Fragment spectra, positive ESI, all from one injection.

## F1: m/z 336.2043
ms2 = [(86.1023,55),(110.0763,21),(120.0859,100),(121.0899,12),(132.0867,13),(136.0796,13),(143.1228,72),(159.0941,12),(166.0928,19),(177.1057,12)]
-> No confident match or formula. tR 222 s.

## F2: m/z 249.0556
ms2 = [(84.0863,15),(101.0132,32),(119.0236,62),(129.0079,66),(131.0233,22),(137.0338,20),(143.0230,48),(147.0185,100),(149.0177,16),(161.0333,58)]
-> Tentative formulas, best first: C8H13N2O5S+, score 0.32. tR 21 s.

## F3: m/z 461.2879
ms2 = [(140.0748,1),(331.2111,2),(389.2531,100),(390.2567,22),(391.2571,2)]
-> Tentative formulas, best first: C22H41N2O8+, score 0.12. tR 292 s.

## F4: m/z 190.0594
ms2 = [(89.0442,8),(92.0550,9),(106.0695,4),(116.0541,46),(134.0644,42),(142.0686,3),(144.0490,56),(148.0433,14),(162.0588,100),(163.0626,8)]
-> Probably not a sample metabolite as such: aluminium adduct ion, AlC10H11O2+. Confidence 0.58. tR 167 s.

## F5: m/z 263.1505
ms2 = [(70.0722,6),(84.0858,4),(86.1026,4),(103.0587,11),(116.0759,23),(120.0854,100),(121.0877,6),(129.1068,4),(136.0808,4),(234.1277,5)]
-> Best ion formula, uncertain: C12H23O6+. The call may need more than this one scan. Much of the strong signal is not assigned to this ion. tR 186 s.

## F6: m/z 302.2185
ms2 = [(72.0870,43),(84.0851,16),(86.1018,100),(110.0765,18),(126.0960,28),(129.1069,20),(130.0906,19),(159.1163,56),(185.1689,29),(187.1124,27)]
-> Unassigned. tR 145 s.

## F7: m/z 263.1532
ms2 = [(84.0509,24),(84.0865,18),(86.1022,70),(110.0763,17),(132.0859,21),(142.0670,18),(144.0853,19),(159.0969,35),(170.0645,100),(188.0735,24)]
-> Not annotated. tR 152 s.

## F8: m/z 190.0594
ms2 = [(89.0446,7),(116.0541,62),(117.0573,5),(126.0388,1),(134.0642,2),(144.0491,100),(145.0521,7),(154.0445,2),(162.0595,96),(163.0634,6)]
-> Probably not a sample metabolite as such: aluminium adduct ion, AlC10H11O2+. Confidence 0.58. tR 227 s.

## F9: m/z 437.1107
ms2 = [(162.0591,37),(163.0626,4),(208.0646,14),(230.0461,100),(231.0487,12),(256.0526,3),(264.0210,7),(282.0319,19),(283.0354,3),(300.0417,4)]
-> Unknown. tR 168 s.

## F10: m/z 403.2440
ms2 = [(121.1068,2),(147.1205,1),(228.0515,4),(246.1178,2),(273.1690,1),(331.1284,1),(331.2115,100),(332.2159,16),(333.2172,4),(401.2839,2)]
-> Tentative formulas, best first: C23H35N2O2S+, score 0.11. tR 268 s.

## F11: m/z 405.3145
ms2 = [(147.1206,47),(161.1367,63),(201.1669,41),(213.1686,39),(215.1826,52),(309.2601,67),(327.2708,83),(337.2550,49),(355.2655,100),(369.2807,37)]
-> The ion is C27H42NaO+. Another ion of the same compound would help confirm this. Much of the strong signal is not assigned to this ion. tR 403 s.

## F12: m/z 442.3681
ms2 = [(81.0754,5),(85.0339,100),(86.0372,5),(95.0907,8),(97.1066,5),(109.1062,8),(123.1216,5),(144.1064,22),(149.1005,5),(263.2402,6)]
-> Best ion formula, uncertain: C29H48NO2+. Another ion of the same compound would help confirm this. tR 345 s.

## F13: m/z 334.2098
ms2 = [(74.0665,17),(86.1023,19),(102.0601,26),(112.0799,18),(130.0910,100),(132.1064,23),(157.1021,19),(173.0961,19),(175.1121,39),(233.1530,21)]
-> Unassigned. tR 158 s.

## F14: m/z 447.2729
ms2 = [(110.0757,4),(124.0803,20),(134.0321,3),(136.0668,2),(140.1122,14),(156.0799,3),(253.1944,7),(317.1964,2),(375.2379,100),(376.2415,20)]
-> Best ion formula, uncertain: C24H40NaO6+. Another ion of the same compound would help confirm this. Much of the strong signal is not assigned to this ion. tR 277 s.

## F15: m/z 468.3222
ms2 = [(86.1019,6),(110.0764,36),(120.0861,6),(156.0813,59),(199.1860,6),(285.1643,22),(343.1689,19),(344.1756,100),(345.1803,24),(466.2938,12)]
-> Best ion formula, uncertain: C28H42N3O3+. This scan alone may not settle the call. Much of the strong signal is not assigned to this ion. tR 252 s.

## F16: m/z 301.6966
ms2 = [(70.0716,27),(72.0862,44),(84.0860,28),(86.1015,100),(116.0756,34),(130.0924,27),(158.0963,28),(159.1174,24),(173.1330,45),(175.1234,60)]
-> No annotation. tR 163 s.

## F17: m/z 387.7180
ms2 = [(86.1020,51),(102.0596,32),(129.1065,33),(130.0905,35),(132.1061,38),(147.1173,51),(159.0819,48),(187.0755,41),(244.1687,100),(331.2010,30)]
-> Unknown. tR 161 s.

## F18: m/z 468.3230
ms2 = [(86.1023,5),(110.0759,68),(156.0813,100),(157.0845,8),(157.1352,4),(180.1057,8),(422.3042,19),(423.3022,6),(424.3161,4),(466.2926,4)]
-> [M+H]+ of C28H41N3O3; a weak lead is CCC=CCC=CCC=CCC=CCC=CCCCCCC(=O)NC(Cc1ncc[nH]1)C(=O)O or something close to it. This scan alone may not settle the call. Confidence 0.66. tR 261 s.
Ranked candidates for C28H41N3O3 [M+H]+: CCC=CCC=CCC=CCC=CCC=CCCCCCC(=O)NC(Cc1ncc[nH]1)C(=O)O, p=0.21; none of these, p=0.79
Assigned peaks: 423.3022: C27H39N2O2+ (loss of CH3NO); 157.1352: C8H17N2O+; 156.0813: C11H10N+

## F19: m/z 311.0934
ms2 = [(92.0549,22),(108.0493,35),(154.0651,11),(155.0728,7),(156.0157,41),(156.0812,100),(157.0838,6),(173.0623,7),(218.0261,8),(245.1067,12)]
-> Not annotated. tR 252 s.

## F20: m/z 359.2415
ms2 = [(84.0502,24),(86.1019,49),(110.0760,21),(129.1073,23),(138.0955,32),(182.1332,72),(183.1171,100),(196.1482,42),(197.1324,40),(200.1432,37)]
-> No confident match or formula. tR 180 s.

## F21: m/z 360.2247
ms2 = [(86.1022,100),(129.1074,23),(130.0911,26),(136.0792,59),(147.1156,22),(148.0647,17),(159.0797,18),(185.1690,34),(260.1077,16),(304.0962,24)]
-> No annotation. tR 137 s.

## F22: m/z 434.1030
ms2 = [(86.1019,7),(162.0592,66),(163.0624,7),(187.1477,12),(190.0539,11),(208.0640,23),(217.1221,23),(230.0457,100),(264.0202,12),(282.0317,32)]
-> Tentative formulas, best first: C19H20N3O7S+, score 0.26. tR 171 s.

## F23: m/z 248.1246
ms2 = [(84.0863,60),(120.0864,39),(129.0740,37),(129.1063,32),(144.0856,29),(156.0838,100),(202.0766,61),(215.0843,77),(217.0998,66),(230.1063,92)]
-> Reads as metal adduct ion. Confidence 0.51. tR 162 s.

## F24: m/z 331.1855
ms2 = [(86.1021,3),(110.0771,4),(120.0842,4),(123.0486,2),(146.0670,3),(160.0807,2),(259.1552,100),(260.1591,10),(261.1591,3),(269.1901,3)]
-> Tentative formulas, best first: C19H27N2OS+, score 0.15. tR 230 s.

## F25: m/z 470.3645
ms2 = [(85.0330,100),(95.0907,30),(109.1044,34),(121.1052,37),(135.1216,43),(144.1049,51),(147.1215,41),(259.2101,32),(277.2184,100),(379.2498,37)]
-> Best ion formula, uncertain: C30H48NO3+. Another ion of the same compound would help confirm this. Much of the strong signal is not assigned to this ion. tR 375 s.

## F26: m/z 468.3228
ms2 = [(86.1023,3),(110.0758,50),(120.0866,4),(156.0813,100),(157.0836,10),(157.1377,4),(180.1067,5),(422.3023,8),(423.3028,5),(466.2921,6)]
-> [M+H]+ of C28H41N3O3; a weak lead is CCC=CCC=CCC=CCC=CCC=CCCCCCC(=O)NC(Cc1ncc[nH]1)C(=O)O or something close to it. This scan alone may not settle the call. Confidence 0.67. tR 259 s.
Ranked candidates for C28H41N3O3 [M+H]+: CCC=CCC=CCC=CCC=CCC=CCCCCCC(=O)NC(Cc1ncc[nH]1)C(=O)O, p=0.21; none of these, p=0.79
Assigned peaks: 423.3028: C27H39N2O2+ (loss of CH3NO); 156.0813: C11H10N+

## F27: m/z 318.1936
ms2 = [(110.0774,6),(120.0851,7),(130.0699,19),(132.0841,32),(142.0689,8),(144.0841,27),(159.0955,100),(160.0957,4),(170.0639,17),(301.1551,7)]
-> Best ion formula, uncertain: C15H28NO6+. The call may need more than this one scan. Much of the strong signal is not assigned to this ion. tR 221 s.

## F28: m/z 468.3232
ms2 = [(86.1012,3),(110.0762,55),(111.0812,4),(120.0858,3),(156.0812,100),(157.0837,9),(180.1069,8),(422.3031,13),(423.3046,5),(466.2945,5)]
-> [M+H]+ of C28H41N3O3; a weak lead is CCC=CCC=CCC=CCC=CCC=CCCCCCC(=O)NC(Cc1ncc[nH]1)C(=O)O or something close to it. This scan alone may not settle the call. Confidence 0.66. tR 263 s.
Ranked candidates for C28H41N3O3 [M+H]+: CCC=CCC=CCC=CCC=CCC=CCCCCCC(=O)NC(Cc1ncc[nH]1)C(=O)O, p=0.21; none of these, p=0.79
Assigned peaks: 156.0812: C11H10N+

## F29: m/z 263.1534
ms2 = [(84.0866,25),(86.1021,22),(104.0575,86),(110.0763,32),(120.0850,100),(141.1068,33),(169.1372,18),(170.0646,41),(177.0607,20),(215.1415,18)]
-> No annotation. tR 174 s.

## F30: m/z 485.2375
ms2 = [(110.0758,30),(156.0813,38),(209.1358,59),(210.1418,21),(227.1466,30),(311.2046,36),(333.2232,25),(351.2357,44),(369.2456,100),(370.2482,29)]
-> Best ion formula, uncertain: C24H38O8P+. Much of the strong signal is not assigned to this ion. tR 275 s.

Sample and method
Organism or sample type: Mus musculus
Acquired on: impact
Latitude and longitude as deposited: 32.84 N, 117.26 W
Material: feces
Infection phase: post
Treatment: Trypanosoma cruzi infection (CL+Luc)
Health: Chagas disease (infected)
Extract: 50% methanol
Method: LC-MS C18 positive ESI, maXis Impact
Time: day 28 post-infection
